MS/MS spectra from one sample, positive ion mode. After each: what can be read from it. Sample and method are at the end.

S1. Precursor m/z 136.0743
mz 65.040 abund 5.8
mz 91.055 abund 64.5 C7H7+
mz 92.025 abund 19.5 C6H4O+•
mz 92.059 abund 5.5
mz 94.041 abund 8.3
mz 107.050 abund 41.6 C7H7O+
mz 109.051 abund 7.8
mz 117.056 abund 11.3
mz 119.035 abund 100.0
mz 120.035 abund 6.7
Assignment: The ion is C8H10NO+. (p = 0.91). Retention 21 s.

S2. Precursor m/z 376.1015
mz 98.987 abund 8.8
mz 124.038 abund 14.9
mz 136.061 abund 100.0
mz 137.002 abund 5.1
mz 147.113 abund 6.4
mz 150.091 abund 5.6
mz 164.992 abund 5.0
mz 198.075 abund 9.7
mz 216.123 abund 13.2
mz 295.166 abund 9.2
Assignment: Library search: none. Formula: undetermined. Retention 28 s.

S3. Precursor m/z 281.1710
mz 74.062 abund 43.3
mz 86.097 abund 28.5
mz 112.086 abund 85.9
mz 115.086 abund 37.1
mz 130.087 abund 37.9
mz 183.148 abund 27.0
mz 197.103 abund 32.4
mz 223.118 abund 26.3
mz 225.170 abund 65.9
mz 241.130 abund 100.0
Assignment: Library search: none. Formula: undetermined. By mass alone: 130.087 C6H12NO2+, 115.086 C5H11N2O+, 86.097 C5H12N+. Possible markers: 86.097 (leucine or isoleucine immonium). Retention 36 s.

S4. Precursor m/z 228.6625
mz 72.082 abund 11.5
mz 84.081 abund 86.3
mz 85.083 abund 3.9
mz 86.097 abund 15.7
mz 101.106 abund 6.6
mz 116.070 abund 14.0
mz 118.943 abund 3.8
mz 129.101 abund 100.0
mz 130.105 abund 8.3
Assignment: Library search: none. Formula: undetermined. Retention 65 s.

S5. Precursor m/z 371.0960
mz 117.033 abund 4.8 C8H5O+
mz 135.044 abund 12.5 C8H7O2+
mz 145.028 abund 11.8 C9H5O2+
mz 163.038 abund 100.0 C9H7O3+
mz 164.042 abund 8.9
Assignment: C16H19O10+; most likely C16H18O10 as [M+H]+. No structure assigned. (p = 0.70). Retention 91 s.
Candidates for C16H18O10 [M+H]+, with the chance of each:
  0.12 O=C(C=Cc1ccc(O)c(O)c1)OC1CC(O)(C(=O)O)C(O)C(O)C1O
  0.07 O=C(C=Cc1ccc(O)c(O)c1)OC1C(O)C(O)CC(O)(C(=O)O)C1O (in silico)
  0.03 O=C(C=Cc1ccc(O)c(O)c1)OC1(O)CC(O)(C(=O)O)CC(O)C1O
  0.03 O=C(C=Cc1ccc(O)c(O)c1)OC1C(C(=O)O)OC(CO)C(O)C1O
  0.75 other

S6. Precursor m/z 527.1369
mz 163.039 abund 13.4 C9H7O3+
mz 185.041 abund 6.2 C6H10NaO5+
mz 203.052 abund 15.6 C6H12NaO6+
mz 362.076 abund 3.6
mz 365.084 abund 100.0 C15H18NaO9+
mz 366.088 abund 18.8
mz 527.137 abund 41.1 precursor
Assignment: Tentatively 6-Caffeoylsucrose, O=C(C=Cc1ccc(O)c(O)c1)OCC1OC(OC2(CO)OC(CO)C(O)C2O)C(O)C(O)C1O or a related isomer (C21H28O14, [M+Na]+). Class: Cinnamic acids and derivatives. (p = 0.52). Retention 141 s.
Candidates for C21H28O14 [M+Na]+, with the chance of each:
  0.18 6-Caffeoylsucrose, O=C(C=Cc1ccc(O)c(O)c1)OCC1OC(OC2(CO)OC(CO)C(O)C2O)C(O)C(O)C1O
  0.11 O=C(C=Cc1ccc(O)c(O)c1)OC1C(CO)OC(OC2(CO)OC(CO)C(O)C2O)C(O)C1O
  0.71 other

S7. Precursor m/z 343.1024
mz 117.034 abund 3.4
mz 135.044 abund 12.3 C8H7O2+
mz 145.029 abund 14.8 C9H5O2+
mz 163.038 abund 100.0 C9H7O3+
mz 164.042 abund 7.8
Assignment: Tentatively Caffeic acid hexoside, O=C(C=Cc1ccc(O)c(O)c1)OC1OC(CO)C(O)C(O)C1O or a related isomer (C15H18O9, [M+H]+). Class: Cinnamic acids and derivatives. (p = 0.60). Retention 142 s.
Candidates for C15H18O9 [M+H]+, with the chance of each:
  0.60 Caffeic acid hexoside, O=C(C=Cc1ccc(O)c(O)c1)OC1OC(CO)C(O)C(O)C1O
  0.04 Caffeic acid 3-glucoside, O=C(O)C=Cc1ccc(O)c(OC2OC(CO)C(O)C(O)C2O)c1
  0.36 other

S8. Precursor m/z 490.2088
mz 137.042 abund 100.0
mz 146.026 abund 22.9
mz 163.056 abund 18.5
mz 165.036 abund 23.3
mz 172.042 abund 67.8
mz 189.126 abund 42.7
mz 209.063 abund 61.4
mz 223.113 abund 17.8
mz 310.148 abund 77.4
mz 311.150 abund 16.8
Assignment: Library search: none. Formula: undetermined. Retention 184 s.

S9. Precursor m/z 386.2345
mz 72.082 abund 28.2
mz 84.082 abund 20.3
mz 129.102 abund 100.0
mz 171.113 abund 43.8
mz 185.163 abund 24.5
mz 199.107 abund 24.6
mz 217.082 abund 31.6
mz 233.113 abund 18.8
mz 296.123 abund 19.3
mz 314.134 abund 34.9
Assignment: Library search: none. Formula: undetermined. By mass alone: 84.082 C5H10N+. Possible markers: 84.082 (lysine or pipecolate immonium). Retention 193 s.

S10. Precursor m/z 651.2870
mz 123.080 abund 21.4 C8H11O+
mz 133.049 abund 11.2 C5H9O4+
mz 149.096 abund 18.5 C10H13O+
mz 161.134 abund 10.3
mz 163.111 abund 5.3 C11H15O+
mz 177.054 abund 11.3 C10H9O3+
mz 189.125 abund 15.5
mz 207.137 abund 100.0 C13H19O2+
mz 208.142 abund 12.7
mz 622.030 abund 5.7
Assignment: Best ion formula, uncertain: C29H47O16+. (p = 0.53). Retention 205 s.

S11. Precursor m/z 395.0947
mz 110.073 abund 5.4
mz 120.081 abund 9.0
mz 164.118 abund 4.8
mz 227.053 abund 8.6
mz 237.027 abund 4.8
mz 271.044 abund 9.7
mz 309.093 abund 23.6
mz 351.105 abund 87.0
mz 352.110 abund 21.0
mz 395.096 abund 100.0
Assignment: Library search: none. Formula: undetermined. Precursor loses CO2 to 351.105, C3H2O3 to 309.093. By mass alone: 120.081 C8H10N+. Retention 212 s.

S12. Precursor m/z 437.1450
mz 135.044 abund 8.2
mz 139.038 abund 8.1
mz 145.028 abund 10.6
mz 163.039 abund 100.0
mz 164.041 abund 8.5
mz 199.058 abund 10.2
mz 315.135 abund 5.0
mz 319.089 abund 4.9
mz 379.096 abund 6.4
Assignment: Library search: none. Formula candidates: C22H21N4O6+ (score 0.17, explains 85%). Retention 217 s.

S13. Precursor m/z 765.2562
mz 387.199 abund 5.8
mz 388.205 abund 5.5
mz 397.147 abund 11.7
mz 603.202 abund 21.7 C28H36NaO13+
mz 604.205 abund 8.3
mz 644.015 abund 8.7
mz 765.258 abund 100.0 precursor
Assignment: Tentatively Eleutheroside E, COc1cc(C2OCC3C(c4cc(OC)c(OC5OC(CO)C(O)C(O)C5O)c(OC)c4)OCC23)cc(OC)c1OC1OC(CO)C(O)C(O)C1O or a related isomer (C34H46O18, [M+Na]+). (p = 0.62). Retention 218 s.
Candidates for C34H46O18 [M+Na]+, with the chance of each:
  0.62 Eleutheroside E, COc1cc(C2OCC3C(c4cc(OC)c(OC5OC(CO)C(O)C(O)C5O)c(OC)c4)OCC23)cc(OC)c1OC1OC(CO)C(O)C(O)C1O
  0.05 COc1cc(C2OCC3C(c4cc(OC)c(OC5OC(OC)C(O)C(O)C5O)c(OC)c4)OCC23)cc(OC)c1OC1OC(CO)C(O)C(O)C1O
  0.03 COc1cc(C2OCC3C(c4cc(OC)c(OC5OC(CO)C(O)C(O)C5O)c(OC)c4)OCC23)cc(CO)c1OC1OC(CO)C(O)C(O)C1O
  0.30 other

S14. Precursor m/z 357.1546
mz 81.071 abund 4.8 C6H9+
mz 95.049 abund 4.7 C6H7O+
mz 95.087 abund 6.0
mz 109.101 abund 36.0 C8H13+
mz 110.070 abund 12.2 C3H9N3Na+
mz 110.105 abund 7.1
mz 137.095 abund 100.0 C9H13O+
mz 138.098 abund 5.3
mz 155.110 abund 6.0
mz 165.090 abund 28.1 C10H13O2+
Assignment: Best ion formula, uncertain: C16H22N4NaO4+. Another ion of the same compound would help confirm this. (p = 0.66). Retention 219 s.

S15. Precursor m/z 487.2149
mz 161.093 abund 3.2 C9H14NaO+
mz 163.037 abund 4.7
mz 333.073 abund 6.9
mz 335.096 abund 10.7 C13H19O10+
mz 487.216 abund 100.0 precursor
Assignment: Best ion formula, uncertain: C21H36NaO11+. Class: Fatty Acyls. (p = 0.86). Retention 221 s.
Candidates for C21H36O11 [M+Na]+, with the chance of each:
  0.23 C=CC(C)(CCC=C(C)CO)OC1OC(COC2OCC(O)C(O)C2O)C(O)C(O)C1O
  0.10 C=CC(C)(CCC=C(C)CO)OC1OC(COC2OCC(O)(CO)C2O)C(O)C(O)C1O
  0.67 other

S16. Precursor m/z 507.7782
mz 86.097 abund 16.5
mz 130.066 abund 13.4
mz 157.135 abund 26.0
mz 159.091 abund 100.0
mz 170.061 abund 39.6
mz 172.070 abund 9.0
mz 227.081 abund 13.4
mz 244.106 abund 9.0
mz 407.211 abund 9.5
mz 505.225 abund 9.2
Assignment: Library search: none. Formula: undetermined. By mass alone: 172.070 C6H10N3O3+, 159.091 C10H11N2+. Possible markers: 159.091 (tryptophan immonium). Retention 224 s.

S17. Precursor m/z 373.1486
mz 91.054 abund 4.3 C7H7+
mz 107.085 abund 13.8 C8H11+
mz 117.069 abund 6.7 C9H9+
mz 135.080 abund 100.0 C9H11O+
mz 136.084 abund 9.0
mz 163.074 abund 18.8
Assignment: Best ion formula, uncertain: C17H25O9+. (p = 0.74). Retention 229 s.

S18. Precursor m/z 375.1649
mz 109.101 abund 23.3 C8H13+
mz 135.081 abund 10.2 C9H11O+
mz 137.096 abund 100.0 C9H13O+
mz 138.097 abund 5.5
mz 155.107 abund 10.9 C9H15O2+
mz 165.090 abund 28.3 C10H13O2+
mz 339.144 abund 4.4 C17H23O7+
Assignment: Best ion formula, uncertain: C17H27O9+. (p = 0.57). Retention 232 s.

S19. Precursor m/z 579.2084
mz 133.101 abund 6.1 C10H13+
mz 137.096 abund 29.6 C9H13O+
mz 147.079 abund 11.0
mz 161.096 abund 55.3 C11H13O+
mz 162.097 abund 7.7
mz 163.039 abund 100.0 C9H7O3+
mz 164.043 abund 6.8
mz 165.090 abund 42.4 C10H13O2+
mz 189.092 abund 11.2
mz 207.101 abund 12.3 C12H15O3+
Assignment: Best ion formula, uncertain: C28H35O13+. (p = 0.66). Retention 266 s.

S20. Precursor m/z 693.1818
mz 145.028 abund 16.9 C9H5O2+
mz 163.038 abund 56.8 C9H7O3+
mz 164.042 abund 5.8
mz 177.054 abund 100.0 C10H9O3+
mz 178.057 abund 10.1
Assignment: Tentatively COc1cc(C=CC(=O)OC2C(OC(=O)C=Cc3ccc(O)c(O)c3)CC(O)(C(=O)O)CC2OC(=O)C=Cc2ccc(O)c(O)c2)ccc1O or a related isomer (C35H32O15, [M+H]+). (p = 0.53). Retention 271 s.
Candidates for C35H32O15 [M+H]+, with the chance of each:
  0.36 COc1cc(C=CC(=O)OC2C(OC(=O)C=Cc3ccc(O)c(O)c3)CC(O)(C(=O)O)CC2OC(=O)C=Cc2ccc(O)c(O)c2)ccc1O
  0.09 COc1cc(C=CC(=O)OC2CC(O)(C(=O)O)CC(OC(=O)C=Cc3ccc(O)c(O)c3)C2OC(=O)C=Cc2ccc(O)c(O)c2)ccc1O (in silico)
  0.55 other

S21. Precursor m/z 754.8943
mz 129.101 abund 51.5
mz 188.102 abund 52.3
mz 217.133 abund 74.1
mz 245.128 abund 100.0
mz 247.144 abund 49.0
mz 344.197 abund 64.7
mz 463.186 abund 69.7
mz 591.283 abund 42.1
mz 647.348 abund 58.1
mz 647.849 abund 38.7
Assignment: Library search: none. Formula: undetermined. Retention 274 s.

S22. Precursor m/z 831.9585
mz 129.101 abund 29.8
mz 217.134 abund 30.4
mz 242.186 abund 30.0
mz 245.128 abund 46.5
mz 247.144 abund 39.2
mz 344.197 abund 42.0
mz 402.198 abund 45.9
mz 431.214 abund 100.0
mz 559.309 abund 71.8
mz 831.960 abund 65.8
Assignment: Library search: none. Formula: undetermined. Retention 278 s.

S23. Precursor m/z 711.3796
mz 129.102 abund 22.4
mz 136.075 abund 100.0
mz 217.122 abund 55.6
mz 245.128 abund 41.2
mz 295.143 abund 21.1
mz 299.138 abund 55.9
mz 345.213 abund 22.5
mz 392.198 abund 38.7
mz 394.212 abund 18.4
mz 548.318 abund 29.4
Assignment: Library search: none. Formula: undetermined. Retention 292 s.

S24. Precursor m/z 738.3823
mz 194.117 abund 21.8 C11H16NO2+
mz 217.133 abund 61.0 C13H17N2O+
mz 245.128 abund 100.0 C14H17N2O2+
mz 246.132 abund 20.8
mz 281.124 abund 21.3
mz 299.134 abund 32.6
mz 344.198 abund 50.7
mz 446.202 abund 40.3 C21H28N5O6+
mz 537.307 abund 37.9
mz 545.271 abund 33.5
Assignment: Best ion formula, uncertain: C37H52N7O9+. (p = 0.53). Retention 297 s.

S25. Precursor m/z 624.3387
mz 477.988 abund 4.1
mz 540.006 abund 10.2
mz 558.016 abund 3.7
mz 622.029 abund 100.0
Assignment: Best ion formula, uncertain: C32H50NO11+. This spectrum alone may not be enough to confirm it. Much of the strong signal is not assigned to this ion. Retention 302 s.

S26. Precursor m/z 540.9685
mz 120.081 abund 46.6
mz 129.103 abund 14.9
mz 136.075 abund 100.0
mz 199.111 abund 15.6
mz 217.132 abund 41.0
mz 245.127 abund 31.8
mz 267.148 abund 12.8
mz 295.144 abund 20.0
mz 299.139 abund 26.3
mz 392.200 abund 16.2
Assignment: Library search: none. Formula: undetermined. By mass alone: 120.081 C8H10N+. Possible markers: 120.081 (phenylalanine immonium). Retention 306 s.

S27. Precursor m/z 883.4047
mz 136.076 abund 29.9 C8H10NO+
mz 217.132 abund 49.1 C13H17N2O+
mz 245.128 abund 89.9 C14H17N2O2+
mz 246.132 abund 23.3
mz 299.134 abund 23.8
mz 313.155 abund 44.1 C18H21N2O3+
mz 327.135 abund 24.6
mz 392.196 abund 61.1 C23H26N3O3+
mz 557.275 abund 100.0
mz 558.277 abund 40.7
Assignment: Best ion formula, uncertain: C50H55N6O9+. (p = 0.58). Retention 306 s.

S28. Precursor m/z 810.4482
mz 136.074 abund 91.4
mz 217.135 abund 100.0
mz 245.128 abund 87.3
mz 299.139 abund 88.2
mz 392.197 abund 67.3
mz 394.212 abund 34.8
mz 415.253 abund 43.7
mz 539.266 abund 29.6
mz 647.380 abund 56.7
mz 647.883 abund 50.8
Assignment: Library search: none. Formula: undetermined. Retention 308 s.

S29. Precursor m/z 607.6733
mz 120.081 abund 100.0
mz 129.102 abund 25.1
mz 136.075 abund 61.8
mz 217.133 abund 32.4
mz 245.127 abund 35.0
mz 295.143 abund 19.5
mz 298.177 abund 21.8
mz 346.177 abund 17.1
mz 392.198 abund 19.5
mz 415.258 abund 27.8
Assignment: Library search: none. Formula: undetermined. By mass alone: 120.081 C8H10N+. Possible markers: 120.081 (phenylalanine immonium). Retention 312 s.

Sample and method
Source given for the study: food metagenome
Acquired on: maXis
Run details: method: dilution 1x
Project: GFOP - subsets - Qemistree
